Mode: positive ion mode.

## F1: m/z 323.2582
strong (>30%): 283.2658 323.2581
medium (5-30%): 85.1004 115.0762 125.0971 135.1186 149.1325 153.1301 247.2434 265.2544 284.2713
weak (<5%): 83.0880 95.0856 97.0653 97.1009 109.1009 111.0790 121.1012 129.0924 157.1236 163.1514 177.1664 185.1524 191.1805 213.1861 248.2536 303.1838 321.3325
Tentative composition C18H36NaO3+. tR 8.5 min.
Peak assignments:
- 83.0880: C6H11+
- 85.1004: C6H13+
- 97.0653: C6H9O+
- 97.1009: C7H13+
- 115.0762: C6H11O2+
- 125.0971: C8H13O+ loss of C10H23NaO2
- 129.0924: C7H13O2+ loss of C11H23NaO
- 135.1186: C10H15+ loss of C8H21NaO3
- 153.1301: C10H17O+ loss of C8H19NaO2
- 157.1236: C9H17O2+ loss of C9H19NaO
- 213.1861: C13H25O2+ loss of C5H11NaO
- 283.2658: C18H35O2+ loss of HNaO
- 323.2581: precursor

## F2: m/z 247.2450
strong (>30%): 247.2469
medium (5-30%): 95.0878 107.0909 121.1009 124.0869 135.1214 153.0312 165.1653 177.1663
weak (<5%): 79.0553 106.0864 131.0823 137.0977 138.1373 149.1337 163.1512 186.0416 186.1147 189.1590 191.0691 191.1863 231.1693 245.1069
Tentative composition C18H31+. tR 8.5 min.

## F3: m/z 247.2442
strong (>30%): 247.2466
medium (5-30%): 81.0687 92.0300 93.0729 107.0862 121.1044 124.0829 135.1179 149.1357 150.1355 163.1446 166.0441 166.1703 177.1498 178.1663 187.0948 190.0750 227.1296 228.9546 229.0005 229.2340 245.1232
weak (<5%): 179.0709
Composition C18H31+; not identified further. A better scan would help confirm this. tR 8.5 min.

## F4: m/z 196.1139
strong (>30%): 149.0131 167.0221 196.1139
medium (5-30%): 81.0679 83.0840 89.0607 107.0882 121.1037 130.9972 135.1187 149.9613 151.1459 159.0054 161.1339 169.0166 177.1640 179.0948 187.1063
Low-mass fragments fit 121.1037 C9H13+, 107.0882 C8H11+, 89.0607 C4H9O2+. Formula: undetermined. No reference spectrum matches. tR 8.6 min.

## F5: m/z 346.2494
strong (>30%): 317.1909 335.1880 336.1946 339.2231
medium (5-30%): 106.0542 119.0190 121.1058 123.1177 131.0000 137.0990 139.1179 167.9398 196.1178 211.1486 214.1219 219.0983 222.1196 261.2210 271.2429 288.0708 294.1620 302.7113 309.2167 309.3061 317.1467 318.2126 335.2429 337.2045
Low-mass fragments fit 137.0990 C9H13O+. Formula: undetermined. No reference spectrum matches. tR 8.6 min.

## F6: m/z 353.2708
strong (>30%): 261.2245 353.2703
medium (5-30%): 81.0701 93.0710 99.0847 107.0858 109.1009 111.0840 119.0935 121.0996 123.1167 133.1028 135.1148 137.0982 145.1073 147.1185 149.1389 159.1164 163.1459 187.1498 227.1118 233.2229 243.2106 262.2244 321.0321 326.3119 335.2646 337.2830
C21H37O4+; most likely C21H36O4 as [M+H]+. No structure assigned. tR 8.6 min.
Peak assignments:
- 81.0701: C6H9+
- 93.0710: C7H9+
- 107.0858: C8H11+
- 109.1009: C8H13+
- 123.1167: C9H15+
- 133.1028: C10H13+
- 137.0982: C9H13O+
- 147.1185: C11H15+
- 159.1164: C12H15+ loss of C9H22O4
- 187.1498: C14H19+ loss of C7H18O4
- 243.2106: C18H27+ loss of C3H10O4
- 261.2245: C18H29O+ loss of C3H8O3
- 353.2703: precursor

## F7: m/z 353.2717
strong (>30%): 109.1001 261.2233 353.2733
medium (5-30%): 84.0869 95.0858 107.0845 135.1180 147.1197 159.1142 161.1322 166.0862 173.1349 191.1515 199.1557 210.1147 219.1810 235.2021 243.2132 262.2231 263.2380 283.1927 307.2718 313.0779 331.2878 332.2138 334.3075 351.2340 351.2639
Tentative composition C21H37O4+. tR 8.6 min.
Peak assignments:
- 95.0858: C7H11+
- 107.0845: C8H11+
- 109.1001: C8H13+
- 135.1180: C10H15+
- 147.1197: C11H15+
- 161.1322: C12H17+ loss of C9H20O4
- 173.1349: C13H17+ loss of C8H20O4
- 243.2132: C18H27+ loss of C3H10O4
- 261.2233: C18H29O+ loss of C3H8O3
- 263.2380: C18H31O+ loss of C3H6O3
- 283.1927: C16H27O4+ loss of C5H10
- 353.2733: precursor

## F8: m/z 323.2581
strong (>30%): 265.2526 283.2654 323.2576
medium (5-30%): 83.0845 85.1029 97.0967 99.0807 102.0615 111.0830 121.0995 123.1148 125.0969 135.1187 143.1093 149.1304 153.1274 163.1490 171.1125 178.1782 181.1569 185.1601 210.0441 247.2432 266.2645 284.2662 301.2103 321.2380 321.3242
Tentative composition C20H35O3+. tR 8.7 min.
Peak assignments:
- 83.0845: C6H11+
- 85.1029: C6H13+
- 99.0807: C6H11O+
- 111.0830: C7H11O+
- 125.0969: C8H13O+ loss of C12H22O2
- 135.1187: C10H15+ loss of C10H20O3
- 143.1093: C8H15O2+ loss of C12H20O
- 153.1274: C10H17O+ loss of C10H18O2
- 163.1490: C12H19+ loss of C8H16O3
- 247.2432: C18H31+ loss of C2H4O3
- 265.2526: C18H33O+ loss of C2H2O2
- 323.2576: precursor

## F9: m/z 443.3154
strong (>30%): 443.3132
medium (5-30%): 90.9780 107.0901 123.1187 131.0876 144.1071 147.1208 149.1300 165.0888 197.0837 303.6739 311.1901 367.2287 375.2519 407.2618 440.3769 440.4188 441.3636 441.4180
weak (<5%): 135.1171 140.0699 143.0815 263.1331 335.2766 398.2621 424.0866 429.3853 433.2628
Composition C26H44NaO4+; not identified further. Another ion of the same compound would help confirm this. tR 8.7 min.

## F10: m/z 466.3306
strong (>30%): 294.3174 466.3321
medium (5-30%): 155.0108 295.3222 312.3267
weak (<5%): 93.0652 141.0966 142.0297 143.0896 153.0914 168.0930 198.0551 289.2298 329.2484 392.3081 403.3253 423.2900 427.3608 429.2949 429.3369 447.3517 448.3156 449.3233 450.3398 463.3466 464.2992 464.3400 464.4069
Tentatively the lipid LPE O-18:1 (C23H48NO6P, [M+H]+). tR 8.7 min.
Peak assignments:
- 153.0914: C9H13O2+
- 155.0108: C3H8O5P+
- 294.3174: C20H40N+ loss of C3H9O6P
- 312.3267: C20H42NO+ loss of C3H7O5P
- 329.2484: C22H33O2+ loss of CH16NO4P
- 423.2900: C21H44O6P+ loss of C2H5N
- 466.3321: precursor

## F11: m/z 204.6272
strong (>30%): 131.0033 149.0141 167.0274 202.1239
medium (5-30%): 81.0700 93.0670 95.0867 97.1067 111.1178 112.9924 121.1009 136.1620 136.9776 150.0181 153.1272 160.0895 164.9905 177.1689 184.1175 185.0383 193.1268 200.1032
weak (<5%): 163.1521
Formula: undetermined. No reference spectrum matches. tR 8.7 min.

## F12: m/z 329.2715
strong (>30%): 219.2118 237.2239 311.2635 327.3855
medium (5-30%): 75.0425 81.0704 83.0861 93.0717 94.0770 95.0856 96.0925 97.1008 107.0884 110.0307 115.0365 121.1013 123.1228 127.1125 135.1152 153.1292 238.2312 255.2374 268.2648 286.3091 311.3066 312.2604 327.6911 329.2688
C19H37O4+; most likely C19H36O4 as [M+H]+. No structure assigned. tR 8.7 min.
Peak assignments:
- 81.0704: C6H9+
- 83.0861: C6H11+
- 93.0717: C7H9+
- 95.0856: C7H11+
- 97.1008: C7H13+
- 121.1013: C9H13+
- 127.1125: C8H15O+
- 153.1292: C10H17O+ loss of C9H20O3
- 219.2118: C16H27+ loss of C3H10O4
- 237.2239: C16H29O+ loss of C3H8O3
- 311.2635: C19H35O3+ loss of H2O
- 329.2688: precursor

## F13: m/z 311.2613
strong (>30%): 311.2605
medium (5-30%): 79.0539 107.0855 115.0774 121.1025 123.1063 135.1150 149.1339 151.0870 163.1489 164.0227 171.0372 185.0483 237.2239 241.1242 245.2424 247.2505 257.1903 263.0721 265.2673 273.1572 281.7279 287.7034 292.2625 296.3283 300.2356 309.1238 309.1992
Composition C19H35O3+; not identified further. A better scan would help confirm this. tR 8.7 min.

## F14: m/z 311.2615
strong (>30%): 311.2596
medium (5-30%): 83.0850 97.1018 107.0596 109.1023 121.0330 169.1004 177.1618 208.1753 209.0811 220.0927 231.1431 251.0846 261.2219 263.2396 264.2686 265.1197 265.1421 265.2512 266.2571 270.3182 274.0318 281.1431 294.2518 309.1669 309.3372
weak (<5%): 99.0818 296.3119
Tentative composition C19H35O3+. A better scan would help confirm this. tR 8.7 min.

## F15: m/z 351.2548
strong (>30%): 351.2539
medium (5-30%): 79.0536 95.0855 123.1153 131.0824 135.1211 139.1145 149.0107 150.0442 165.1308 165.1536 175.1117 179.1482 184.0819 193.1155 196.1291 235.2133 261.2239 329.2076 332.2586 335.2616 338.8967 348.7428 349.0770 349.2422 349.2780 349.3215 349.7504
Tentative composition C21H35O4+. A better scan would help confirm this. Much of the strong signal is not assigned to this ion. tR 8.7 min.

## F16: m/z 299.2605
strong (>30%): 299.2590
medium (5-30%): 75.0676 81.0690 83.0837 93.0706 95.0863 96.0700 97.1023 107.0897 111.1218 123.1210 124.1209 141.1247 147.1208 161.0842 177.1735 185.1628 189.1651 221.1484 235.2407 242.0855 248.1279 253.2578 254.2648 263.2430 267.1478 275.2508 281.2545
Tentative composition C18H35O3+. tR 8.7 min.

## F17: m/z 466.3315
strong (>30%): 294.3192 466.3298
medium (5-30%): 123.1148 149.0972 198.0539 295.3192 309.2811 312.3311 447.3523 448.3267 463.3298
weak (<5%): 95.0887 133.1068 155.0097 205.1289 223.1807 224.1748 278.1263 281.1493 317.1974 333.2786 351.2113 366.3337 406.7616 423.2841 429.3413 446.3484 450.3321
Tentatively the lipid LPE O-18:1 (C23H48NO6P, [M+H]+). tR 8.7 min.
Peak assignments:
- 149.0972: C10H13O+
- 155.0097: C3H8O5P+
- 198.0539: C5H13NO5P+
- 294.3192: C20H40N+ loss of C3H9O6P
- 309.2811: C20H37O2+ loss of C3H12NO4P
- 312.3311: C20H42NO+ loss of C3H7O5P
- 333.2786: C22H37O2+ loss of CH12NO4P
- 448.3267: C23H47NO5P+ loss of H2O
- 466.3298: precursor

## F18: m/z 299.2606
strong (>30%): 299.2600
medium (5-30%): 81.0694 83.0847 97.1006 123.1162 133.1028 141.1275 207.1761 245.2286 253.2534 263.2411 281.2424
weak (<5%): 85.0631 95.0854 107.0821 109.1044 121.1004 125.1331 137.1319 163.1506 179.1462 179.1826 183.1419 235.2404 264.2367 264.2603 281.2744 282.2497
Tentative composition C18H35O3+. tR 8.8 min.
Peak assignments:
- 81.0694: C6H9+
- 83.0847: C6H11+
- 95.0854: C7H11+
- 97.1006: C7H13+
- 121.1004: C9H13+ loss of C9H22O3
- 123.1162: C9H15+ loss of C9H20O3
- 125.1331: C9H17+ loss of C9H18O3
- 133.1028: C10H13+ loss of C8H22O3
- 137.1319: C10H17+ loss of C8H18O3
- 141.1275: C9H17O+ loss of C9H18O2
- 163.1506: C12H19+ loss of C6H16O3
- 179.1826: C13H23+ loss of C5H12O3
- 245.2286: C18H29+ loss of 3 H2O
- 253.2534: C17H33O+ loss of CH2O2
- 263.2411: C18H31O+ loss of 2 H2O
- 299.2600: precursor

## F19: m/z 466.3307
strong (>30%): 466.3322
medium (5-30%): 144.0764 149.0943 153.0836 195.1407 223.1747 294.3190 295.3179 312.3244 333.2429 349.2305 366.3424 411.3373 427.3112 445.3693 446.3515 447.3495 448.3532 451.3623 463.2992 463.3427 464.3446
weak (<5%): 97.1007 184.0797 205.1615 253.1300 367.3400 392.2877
Composition C23H49NO6P+; not identified further. A better scan would help confirm this. tR 8.8 min.

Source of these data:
Organism or sample type: Mus musculus
MS platform: maXis
Study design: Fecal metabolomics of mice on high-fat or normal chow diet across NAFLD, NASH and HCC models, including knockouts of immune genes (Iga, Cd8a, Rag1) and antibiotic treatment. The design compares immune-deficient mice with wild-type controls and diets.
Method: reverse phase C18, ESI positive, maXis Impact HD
Strain: C57Bl/6
Health: NASH, HCC, CD8KO
Genotype: Cd8a knockout
Material: feces
Extract: ethanol-water (9:1)
Antibiotics: none
Treatment: high-fat diet
Time: 11 months
Project: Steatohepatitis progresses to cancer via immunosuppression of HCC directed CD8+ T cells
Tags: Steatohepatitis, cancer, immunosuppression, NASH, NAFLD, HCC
